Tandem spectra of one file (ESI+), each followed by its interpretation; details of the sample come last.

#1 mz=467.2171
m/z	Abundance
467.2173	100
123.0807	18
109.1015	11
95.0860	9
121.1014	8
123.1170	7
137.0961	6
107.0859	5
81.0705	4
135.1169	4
Formula candidates: C26H31N2O6+, score 0.28. Fragments with one fitting formula: 137.0961 C9H13O+, 135.1169 C10H15+, 123.1170 C9H15+, 109.1015 C8H13+, 107.0859 C8H11+, 95.0860 C7H11+, 81.0705 C6H9+. Eluted at 10.8 min.

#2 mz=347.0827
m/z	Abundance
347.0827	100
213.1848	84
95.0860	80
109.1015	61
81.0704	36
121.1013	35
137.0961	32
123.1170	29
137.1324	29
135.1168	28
Fragments with one fitting formula: 137.1324 C10H17+, 137.0961 C9H13O+, 135.1168 C10H15+, 123.1170 C9H15+, 109.1015 C8H13+, 95.0860 C7H11+, 81.0704 C6H9+. Eluted at 10.8 min.

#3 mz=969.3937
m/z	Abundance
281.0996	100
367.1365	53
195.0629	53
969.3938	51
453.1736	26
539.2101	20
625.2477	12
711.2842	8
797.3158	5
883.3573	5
Ion C44H66NaO22+, likely [M+Na]+ of C44H66O22; structure open. Eluted at 10.4 min.
Possible structures for C44H66O22 [M+Na]+ (probability): CC1CC(=O)OC(C)CC(=O)OC(C)CC(=O)OC(C)CC(=O)OC(C)CC(=O)OC(C)CC(=O)OC(C)CC(=O)OC(C)CC(=O)OC(C)CC(=O)OC(C)CC(=O)OC(C)CC(=O)O1 (in silico) (20%); other (80%)
Peak assignments: 195.0629 = C8H12NaO4+; 281.0996 = C12H18NaO6+; 367.1365 = C16H24NaO8+; 453.1736 = C20H30NaO10+; 539.2101 = C24H36NaO12+; 625.2477 = C28H42NaO14+; 711.2842 = C32H48NaO16+; 883.3573 = C40H60NaO20+; 969.3938 = C44H66NaO22+ (precursor)

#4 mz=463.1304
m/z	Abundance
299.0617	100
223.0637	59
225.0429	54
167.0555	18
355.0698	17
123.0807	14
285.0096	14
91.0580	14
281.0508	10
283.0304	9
Unknown. Eluted at 10.9 min.

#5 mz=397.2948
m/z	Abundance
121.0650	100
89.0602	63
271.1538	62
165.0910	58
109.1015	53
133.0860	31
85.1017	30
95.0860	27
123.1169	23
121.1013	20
[M+H]+ of C23H40O5; a weak lead is nonoxynol 4, CCCCCCCCCc1ccc(OCCOCCOCCOCCO)cc1 or something close to it. Eluted at 10.7 min.
Possible structures for C23H40O5 [M+H]+ (probability): nonoxynol 4, CCCCCCCCCc1ccc(OCCOCCOCCOCCO)cc1 (34%); CCCCCCC(C)(C)c1ccc(OCCOCCOCCOCCO)cc1 (10%); other (56%)
Peak assignments: 85.1017 = C6H13+; 95.0860 = C7H11+; 109.1015 = C8H13+; 121.0650 = C8H9O+; 123.1169 = C9H15+; 165.0910 = C10H13O2+; 271.1538 = C14H23O5+

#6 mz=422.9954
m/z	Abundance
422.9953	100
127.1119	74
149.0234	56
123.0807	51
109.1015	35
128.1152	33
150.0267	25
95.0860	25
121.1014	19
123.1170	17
Formula candidates: C14H17BrClN2O6+, score 0.32. Fragments with one fitting formula: 127.1119 C8H15O+, 123.1170 C9H15+, 109.1015 C8H13+, 95.0860 C7H11+. Eluted at 11.1 min.

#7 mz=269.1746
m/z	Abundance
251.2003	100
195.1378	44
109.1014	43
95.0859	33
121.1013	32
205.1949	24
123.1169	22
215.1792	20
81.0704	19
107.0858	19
The ion is C15H25O4+. Eluted at 9.8 min.
Peak assignments: 81.0704 = C6H9+; 95.0859 = C7H11+; 107.0858 = C8H11+; 109.1014 = C8H13+; 123.1169 = C9H15+; 195.1378 = C12H19O2+

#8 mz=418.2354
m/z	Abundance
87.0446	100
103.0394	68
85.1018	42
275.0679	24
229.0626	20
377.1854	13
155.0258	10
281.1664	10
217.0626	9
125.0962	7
Formula candidates: C20H37NO6P+, score 0.59. Top candidate: [M+H]+ of C20H36NO6P. Under C20H37NO6P+: fragments: 275.0679 C11H16O6P+, 229.0626 C10H14O4P+, 217.0626 C9H14O4P+, 125.0962 C8H13O+, 103.0394 C4H7O3+, 87.0446 C4H7O2+, 85.1018 C6H13+. Eluted at 10.8 min.

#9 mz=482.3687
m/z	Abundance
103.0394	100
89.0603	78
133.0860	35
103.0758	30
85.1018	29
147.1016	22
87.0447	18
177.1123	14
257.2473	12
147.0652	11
Ion C24H52NO8+, likely [M+NH4]+ of C24H48O8; structure open. Eluted at 10.8 min.
Possible structures for C24H48O8 [M+NH4]+ (probability): 3,6,9,12,15,18-Hexaoxatriacontanoic acid, CCCCCCCCCCCCOCCOCCOCCOCCOCCOCC(=O)O (24%); other (76%)
Peak assignments: 85.1018 = C6H13+; 87.0447 = C4H7O2+; 89.0603 = C4H9O2+; 103.0394 = C4H7O3+; 103.0758 = C5H11O2+; 133.0860 = C6H13O3+; 147.0652 = C6H11O4+; 147.1016 = C7H15O3+; 177.1123 = C8H17O4+; 257.2473 = C16H33O2+

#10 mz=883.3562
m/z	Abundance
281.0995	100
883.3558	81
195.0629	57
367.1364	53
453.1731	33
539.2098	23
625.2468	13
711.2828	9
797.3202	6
Ion C40H60NaO20+, likely [M+Na]+ of C40H60O20; structure open. Eluted at 10.3 min.
Possible structures for C40H60O20 [M+Na]+ (probability): CC1CC(=O)OC(C)CC(=O)OC(C)CC(=O)OC(C)CC(=O)OC(C)CC(=O)OC(C)CC(=O)OC(C)CC(=O)OC(C)CC(=O)OC(C)CC(=O)OC(C)CC(=O)O1 (in silico) (17%); other (83%)
Peak assignments: 195.0629 = C8H12NaO4+; 281.0995 = C12H18NaO6+; 367.1364 = C16H24NaO8+; 453.1731 = C20H30NaO10+; 539.2098 = C24H36NaO12+; 625.2468 = C28H42NaO14+; 711.2828 = C32H48NaO16+; 797.3202 = C36H54NaO18+; 883.3558 = C40H60NaO20+ (precursor)

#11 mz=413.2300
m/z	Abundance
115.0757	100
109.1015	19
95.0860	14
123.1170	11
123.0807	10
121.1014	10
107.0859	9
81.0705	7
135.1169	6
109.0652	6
Ion C18H38O8P+, likely [M+H]+ of C18H37O8P; structure open. This scan alone may not settle the call. Eluted at 10.2 min.
Possible structures for C18H37O8P [M+H]+ (probability): CCCCOCCOP(=O)(OCCOCCCC)OCC(=O)OCCCC (in silico) (12%); other (88%)
Peak assignments: 81.0705 = C6H9+; 95.0860 = C7H11+; 107.0859 = C8H11+; 109.0652 = C7H9O+; 109.1015 = C8H13+; 115.0757 = C6H11O2+; 123.1170 = C9H15+; 135.1169 = C10H15+

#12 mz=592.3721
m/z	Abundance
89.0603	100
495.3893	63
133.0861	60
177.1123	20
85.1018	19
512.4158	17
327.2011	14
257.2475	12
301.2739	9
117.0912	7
[M+NH4]+ of C26H54O11S; a weak lead is CCCCCCCCCCCCOCCOCCOCCOCCOCCOCCOCCOS(=O)(=O)O or something close to it. Eluted at 11.0 min.
Possible structures for C26H54O11S [M+NH4]+ (probability): CCCCCCCCCCCCOCCOCCOCCOCCOCCOCCOCCOS(=O)(=O)O (57%); other (43%)
Peak assignments: 85.1018 = C6H13+; 89.0603 = C4H9O2+; 117.0912 = C6H13O2+; 133.0861 = C6H13O3+; 177.1123 = C8H17O4+; 257.2475 = C16H33O2+; 301.2739 = C18H37O3+; 327.2011 = C14H31O8+; 495.3893 = C26H55O8+

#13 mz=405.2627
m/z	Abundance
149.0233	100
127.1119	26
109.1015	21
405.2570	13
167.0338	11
Tentative composition C24H37O5+. This scan alone may not settle the call. Eluted at 10.5 min.
Peak assignments: 109.1015 = C8H13+; 127.1119 = C8H15O+; 149.0233 = C8H5O3+; 167.0338 = C8H7O4+

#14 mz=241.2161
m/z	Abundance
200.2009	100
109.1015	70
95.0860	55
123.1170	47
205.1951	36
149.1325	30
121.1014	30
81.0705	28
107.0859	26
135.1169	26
Ion C15H29O2+, likely [M+H]+ of C15H28O2; structure open. Eluted at 10.2 min.
Peak assignments: 81.0705 = C6H9+; 95.0860 = C7H11+; 107.0859 = C8H11+; 109.1015 = C8H13+; 123.1170 = C9H15+; 205.1951 = C15H25+

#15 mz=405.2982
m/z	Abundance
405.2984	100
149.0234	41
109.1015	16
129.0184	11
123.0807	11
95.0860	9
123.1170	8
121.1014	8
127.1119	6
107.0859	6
Tentative composition C23H42NaO4+. This ion alone may not settle the call. Eluted at 10.8 min.
Peak assignments: 95.0860 = C7H11+; 107.0859 = C8H11+; 109.1015 = C8H13+; 123.1170 = C9H15+; 127.1119 = C8H15O+; 129.0184 = C5H5O4+; 405.2984 = C23H42NaO4+ (precursor)

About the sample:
Species named by the depositors: Bacillariophyta
Instrument: Q Exactive
Preparation in this study: Culture extracts concentrated by PPL solid-phase extraction; analysed on a Q Exactive LC-MS.
Extract: PPL solid-phase extraction
Dataset: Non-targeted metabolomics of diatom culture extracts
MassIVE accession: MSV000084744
